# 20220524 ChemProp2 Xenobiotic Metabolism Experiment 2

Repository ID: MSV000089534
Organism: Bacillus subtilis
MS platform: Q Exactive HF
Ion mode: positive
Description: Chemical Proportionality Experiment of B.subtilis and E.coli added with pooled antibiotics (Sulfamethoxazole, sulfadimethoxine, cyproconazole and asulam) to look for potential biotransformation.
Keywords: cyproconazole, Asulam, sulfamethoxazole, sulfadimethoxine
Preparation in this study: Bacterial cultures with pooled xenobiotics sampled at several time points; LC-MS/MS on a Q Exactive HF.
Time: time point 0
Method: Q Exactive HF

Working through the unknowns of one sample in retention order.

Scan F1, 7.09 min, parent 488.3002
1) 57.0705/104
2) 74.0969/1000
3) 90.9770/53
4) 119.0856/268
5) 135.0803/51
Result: Formula candidates: C28H42NO6+, score 0.68. If C28H42NO6+: fragments: 135.0803 C9H11O+, 119.0856 C9H11+, 57.0705 C4H9+.

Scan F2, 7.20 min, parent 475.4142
1) 57.0705/114 [C4H9+]
2) 71.0861/73 [C5H11+]
3) 107.0493/1000 [C7H7O+]
4) 121.0646/50 [C8H9O+]
5) 135.0024/61
6) 149.0595/377 [C9H9O2+]
7) 163.1115/150 [C11H15O+]
8) 217.9356/186
Result: Tentatively octadecyl 3-(3-tert-butyl-4-hydroxyphenyl)propanoate, CCCCCCCCCCCCCCCCCCOC(=O)CCc1ccc(O)c(C(C)(C)C)c1 or a related isomer (C31H54O3, [M+H]+). Class: Fatty Acyls.
Possible structures for C31H54O3 [M+H]+ (probability): octadecyl 3-(3-tert-butyl-4-hydroxyphenyl)propanoate, CCCCCCCCCCCCCCCCCCOC(=O)CCc1ccc(O)c(C(C)(C)C)c1 0.70 | tetradecyl 3-(3,5-ditert-butyl-4-hydroxyphenyl)propanoate, CCCCCCCCCCCCCCOC(=O)CCc1cc(C(C)(C)C)c(O)c(C(C)(C)C)c1 0.04 | none of these 0.26

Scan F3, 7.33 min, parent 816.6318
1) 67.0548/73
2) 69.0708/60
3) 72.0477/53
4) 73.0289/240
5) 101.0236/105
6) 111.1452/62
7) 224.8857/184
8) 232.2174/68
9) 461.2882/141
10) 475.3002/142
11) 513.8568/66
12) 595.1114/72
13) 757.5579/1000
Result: Mass differences fit C3H9N to 757.5579. By mass alone: 101.0236 C4H5O3+, 73.0289 C3H5O2+.

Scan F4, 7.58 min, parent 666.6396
1) 57.0704/99 [C4H9+]
2) 71.0858/80 [C5H11+]
3) 74.0967/132 [C4H12N+]
4) 90.9771/66
5) 158.9647/45
6) 163.1110/67 [C11H15O+]
7) 177.1272/78 [C12H17O+]
8) 219.1730/121
9) 226.9507/69
10) 309.3239/78
11) 310.3092/369
12) 311.2940/1000 [C20H39O2+]
13) 327.3354/98
14) 666.6332/74 [precursor]
Result: Best ion formula, uncertain: C42H84NO4+.
Possible structures for C42H84NO4 [M]+ (probability): dimethylbis[2-(octadecanoyloxy)ethyl]azanium, CCCCCCCCCCCCCCCCCC(=O)OCC[N+](C)(C)CCOC(=O)CCCCCCCCCCCCCCCCC 0.34 | none of these 0.66

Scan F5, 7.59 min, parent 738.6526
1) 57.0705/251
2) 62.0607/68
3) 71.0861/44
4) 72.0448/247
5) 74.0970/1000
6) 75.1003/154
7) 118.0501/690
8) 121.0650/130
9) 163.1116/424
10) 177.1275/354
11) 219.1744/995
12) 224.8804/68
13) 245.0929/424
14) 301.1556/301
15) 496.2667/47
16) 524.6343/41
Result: By mass alone: 163.1116 C11H15O+, 121.0650 C8H9O+, 118.0501 C4H8NO3+, 72.0448 C3H6NO+.

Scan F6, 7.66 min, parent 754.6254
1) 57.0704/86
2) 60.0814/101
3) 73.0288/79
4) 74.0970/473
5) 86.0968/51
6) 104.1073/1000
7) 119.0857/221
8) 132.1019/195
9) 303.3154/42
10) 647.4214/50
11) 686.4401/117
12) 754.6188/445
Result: By mass alone: 132.1019 C6H14NO2+, 119.0857 C9H11+, 104.1073 C5H14NO+, 86.0968 C5H12N+, 73.0288 C3H5O2+.

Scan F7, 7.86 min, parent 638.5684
1) 57.0705/150 [C4H9+]
2) 74.0970/1000 [C4H12N+]
3) 281.2953/42
4) 282.2783/188
5) 283.2621/143
6) 299.3048/65
7) 309.3257/50
8) 310.3091/210
9) 311.2944/117 [C20H39O2+]
Result: Best ion formula, uncertain: C39H76NO5+.

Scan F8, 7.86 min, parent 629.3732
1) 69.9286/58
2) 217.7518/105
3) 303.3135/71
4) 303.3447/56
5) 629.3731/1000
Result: Ion formula C38H55NaO4P+; adduct and structure open. This ion alone may not settle the call.

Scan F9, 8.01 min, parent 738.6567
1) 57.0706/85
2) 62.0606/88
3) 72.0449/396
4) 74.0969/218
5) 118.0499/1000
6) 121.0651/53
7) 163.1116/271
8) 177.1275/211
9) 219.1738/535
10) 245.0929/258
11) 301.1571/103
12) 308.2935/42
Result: By mass alone: 163.1116 C11H15O+, 121.0651 C8H9O+, 118.0499 C4H8NO3+, 74.0969 C4H12N+, 72.0449 C3H6NO+.

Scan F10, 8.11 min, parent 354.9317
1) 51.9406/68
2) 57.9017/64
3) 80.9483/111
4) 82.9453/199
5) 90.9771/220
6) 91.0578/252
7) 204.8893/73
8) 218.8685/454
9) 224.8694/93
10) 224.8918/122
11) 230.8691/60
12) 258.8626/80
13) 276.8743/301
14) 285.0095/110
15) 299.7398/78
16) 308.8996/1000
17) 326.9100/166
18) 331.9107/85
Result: Reads as inorganic or metal-containing ion.
